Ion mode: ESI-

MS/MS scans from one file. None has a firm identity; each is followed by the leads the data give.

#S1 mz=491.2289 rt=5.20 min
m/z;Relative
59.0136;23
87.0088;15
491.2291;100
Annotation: Ion C26H35O9-, likely [M-H]- of C26H36O9; structure open.
Assigned peaks: 59.0136 = C2H3O2-; 87.0088 = C3H3O3-; 491.2291 = C26H35O9- precursor
Structure candidates for C25H34O7 [M+HCOO]-, most likely first: Acetylstrophanthidin, CC(=O)OC1CCC2(C=O)C3CCC4(C)C(C5=CC(=O)OC5)CCC4(O)C3CCC2(O)C1 17%; not listed 83%

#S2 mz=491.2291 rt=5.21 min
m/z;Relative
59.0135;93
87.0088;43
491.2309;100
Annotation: Ion C26H35O9-, likely [M-H]- of C26H36O9; structure open.
Assigned peaks: 59.0135 = C2H3O2-; 87.0088 = C3H3O3-; 491.2309 = C26H35O9- precursor
Structure candidates for C25H34O7 [M+HCOO]-, most likely first: Acetylstrophanthidin, CC(=O)OC1CCC2(C=O)C3CCC4(C)C(C5=CC(=O)OC5)CCC4(O)C3CCC2(O)C1 17%; not listed 83%

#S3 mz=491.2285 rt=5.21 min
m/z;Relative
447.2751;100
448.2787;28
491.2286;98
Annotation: The ion is C26H35O9-. A better scan would help confirm this. Some main peaks are unassigned, so the spectrum may be mixed.

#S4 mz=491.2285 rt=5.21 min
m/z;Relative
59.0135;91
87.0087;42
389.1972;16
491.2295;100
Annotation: Ion C26H35O9-, likely [M-H]- of C26H36O9; structure open.
Assigned peaks: 59.0135 = C2H3O2-; 87.0087 = C3H3O3-; 389.1972 = C22H29O6-; 491.2295 = C26H35O9- precursor

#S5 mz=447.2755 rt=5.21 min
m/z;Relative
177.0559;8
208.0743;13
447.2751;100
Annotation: The ion is C26H39O6-. Likely class: Prenol lipids.
Assigned peaks: 177.0559 = C10H9O3-; 208.0743 = C11H12O4-•; 447.2751 = C26H39O6- precursor
Structure candidates for C26H40O6 [M-H]-, most likely first: COC(=O)C1=C(C)C(C)(CC=C(C)CCC=C(C)CCC(O)C(C)(C)O)C(=O)C(C)=C1O 17%; not listed 83%

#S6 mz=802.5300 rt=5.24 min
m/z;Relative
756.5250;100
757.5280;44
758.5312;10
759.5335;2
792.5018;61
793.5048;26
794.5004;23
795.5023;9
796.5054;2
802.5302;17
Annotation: The ion is C38H72N7O11-. This ion alone may not settle the call.

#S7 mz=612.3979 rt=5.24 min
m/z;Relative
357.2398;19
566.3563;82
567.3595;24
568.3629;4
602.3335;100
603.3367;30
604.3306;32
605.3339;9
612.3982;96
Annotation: Best ion formula, uncertain: C30H54N5O8-. A better scan would help confirm this.

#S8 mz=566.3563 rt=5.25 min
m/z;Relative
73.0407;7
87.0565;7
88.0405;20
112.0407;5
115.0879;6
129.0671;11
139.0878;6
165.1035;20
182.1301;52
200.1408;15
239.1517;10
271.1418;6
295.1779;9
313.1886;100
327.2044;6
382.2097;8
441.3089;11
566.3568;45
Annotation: Ion C28H48N5O7-, likely [M-H]- of C28H49N5O7; structure open. Likely class: Peptidomimetics.
Assigned peaks: 73.0407 = C2H5N2O-; 87.0565 = C3H7N2O-; 88.0405 = C3H6NO2-; 112.0407 = C5H6NO2-; 115.0879 = C5H11N2O-; 129.0671 = C5H9N2O2-; 139.0878 = C7H11N2O-; 165.1035 = C9H13N2O-; 182.1301 = C9H16N3O-; 200.1408 = C9H18N3O2-; 239.1517 = C11H19N4O2-; 271.1418 = C11H19N4O4-; 295.1779 = C14H23N4O3-; 313.1886 = C14H25N4O4-; 327.2044 = C15H27N4O4-; 382.2097 = C17H28N5O5-; 441.3089 = C22H41N4O5-; 566.3568 = C28H48N5O7- precursor
Structure candidates for C28H49N5O7 [M-H]-, most likely first: Isariin C, CCCCCCC1CC(=O)NCC(=O)NC(C(C)C)C(=O)NC(CC(C)C)C(=O)NC(C)C(=O)NC(C)C(=O)O1 8%; CCCCCCCC1OC(=O)C(C)NC(=O)C(C)NC(=O)C(CC(C)C)NC(=O)C(C(C)C)NC(=O)CNC1=O (in silico) 3%; not listed 89%

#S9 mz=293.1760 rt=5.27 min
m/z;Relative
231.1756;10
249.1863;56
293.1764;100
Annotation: Ion C17H25O4-, likely [M-H]- of C17H26O4; structure open. A better scan would help confirm this.
Assigned peaks: 231.1756 = C16H23O- (CH2O3 lost); 249.1863 = C16H25O2- (CO2 lost); 293.1764 = C17H25O4- precursor

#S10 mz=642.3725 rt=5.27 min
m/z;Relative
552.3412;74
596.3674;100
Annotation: The ion is C30H52N5O10-.
Assigned peaks: 552.3412 = C27H46N5O7- (C3H6O3 lost); 596.3674 = C29H50N5O8- (CH2O2 lost)

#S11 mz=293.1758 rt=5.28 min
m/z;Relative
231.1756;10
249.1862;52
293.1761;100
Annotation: Ion C17H25O4-, likely [M-H]- of C17H26O4; structure open. A better scan would help confirm this.
Assigned peaks: 231.1756 = C16H23O- (CH2O3 lost); 249.1862 = C16H25O2- (CO2 lost); 293.1761 = C17H25O4- precursor

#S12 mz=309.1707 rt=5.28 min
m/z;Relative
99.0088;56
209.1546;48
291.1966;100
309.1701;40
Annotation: Best ion formula, uncertain: C17H25O5-.
Assigned peaks: 99.0088 = C4H3O3-; 209.1546 = C13H21O2-; 309.1701 = C17H25O5- precursor

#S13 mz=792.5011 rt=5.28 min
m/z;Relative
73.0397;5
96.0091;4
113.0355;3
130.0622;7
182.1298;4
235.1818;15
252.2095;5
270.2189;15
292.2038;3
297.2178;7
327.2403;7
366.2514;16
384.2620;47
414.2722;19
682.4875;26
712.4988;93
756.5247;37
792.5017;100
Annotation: [M+Cl]- of C37H71N7O9; a weak lead is Aspercryptin A1, CCCCCCCCCCC(CO)NC(=O)C(CC(N)=O)NC(=O)C(CCCCCC)NC(=O)C(NC(=O)C(NC(=O)C(N)CO)C(C)O)C(C)CC or something close to it. This ion alone may not settle the call.
Assigned peaks: 130.0622 = C4H8N3O2-; 182.1298 = C9H16N3O-; 235.1818 = C14H23N2O-; 270.2189 = C14H28N3O2-; 327.2403 = C16H31N4O3-; 366.2514 = C18H32N5O3-; 384.2620 = C18H34N5O4-; 756.5247 = C37H70N7O9- (HCl lost); 792.5017 = C37H71ClN7O9- precursor

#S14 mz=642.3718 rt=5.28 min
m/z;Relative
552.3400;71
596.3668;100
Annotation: The ion is C30H52N5O10-.
Assigned peaks: 552.3400 = C27H46N5O7- (C3H6O3 lost); 596.3668 = C29H50N5O8- (CH2O2 lost)

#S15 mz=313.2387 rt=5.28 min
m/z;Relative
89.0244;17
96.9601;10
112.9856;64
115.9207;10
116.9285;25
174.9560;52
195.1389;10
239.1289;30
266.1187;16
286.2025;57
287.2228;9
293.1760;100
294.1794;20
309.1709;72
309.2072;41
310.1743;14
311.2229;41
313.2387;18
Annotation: Best ion formula, uncertain: C18H33O4-. Some main peaks are unassigned, so the spectrum may be mixed.
